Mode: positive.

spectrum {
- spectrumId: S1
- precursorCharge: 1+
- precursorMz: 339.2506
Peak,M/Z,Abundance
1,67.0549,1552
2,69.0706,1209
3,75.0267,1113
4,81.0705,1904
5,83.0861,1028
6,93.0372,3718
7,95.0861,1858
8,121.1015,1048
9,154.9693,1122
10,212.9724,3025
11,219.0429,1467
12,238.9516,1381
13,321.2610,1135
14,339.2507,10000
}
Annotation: Fragments with one fitting formula: 121.1015 C9H13+, 95.0861 C7H11+, 83.0861 C6H11+, 81.0705 C6H9+. Formula: undetermined. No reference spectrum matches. Observed at 1830 s.

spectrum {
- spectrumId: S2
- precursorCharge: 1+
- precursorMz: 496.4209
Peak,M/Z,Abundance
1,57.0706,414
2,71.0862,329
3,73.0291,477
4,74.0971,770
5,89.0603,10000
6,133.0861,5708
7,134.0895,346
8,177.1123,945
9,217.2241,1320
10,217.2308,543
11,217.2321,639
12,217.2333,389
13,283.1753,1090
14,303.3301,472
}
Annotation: Likely formula C26H54O7 ([M+NH4]+, ion C26H58NO7+). Observed at 1844 s.
Peak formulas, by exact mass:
- 57.0706 = C4H9+
- 73.0291 = C3H5O2+
- 283.1753 = C12H27O7+
Candidates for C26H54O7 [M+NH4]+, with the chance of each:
- 30% 3,6,9,12,15,18-Hexaoxadotriacontan-1-ol, CCCCCCCCCCCCCCOCCOCCOCCOCCOCCOCCO
- 7% CCCCCCCCCCCCC(C)OCCOCCOCCOCCOCCOCCO (in silico)
- 63% not listed

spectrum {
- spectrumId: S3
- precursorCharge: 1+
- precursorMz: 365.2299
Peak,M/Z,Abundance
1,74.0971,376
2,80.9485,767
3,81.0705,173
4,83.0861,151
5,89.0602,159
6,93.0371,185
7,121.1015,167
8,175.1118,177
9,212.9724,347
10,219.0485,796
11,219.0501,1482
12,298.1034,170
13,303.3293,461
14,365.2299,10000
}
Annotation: Fragments with one fitting formula: 121.1015 C9H13+, 89.0602 C4H9O2+, 83.0861 C6H11+, 81.0705 C6H9+. Formula: undetermined. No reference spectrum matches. Observed at 1845 s.

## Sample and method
Organism: Vipera
Instrument: Q Exactive HF
Preparation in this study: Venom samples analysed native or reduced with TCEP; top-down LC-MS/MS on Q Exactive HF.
Material: venom
Treatment: native (not reduced)
Title: Top-down venomics of 12 turkish viper species
Tags: Venom, Top-down proteomics, Top-down venomics
MassIVE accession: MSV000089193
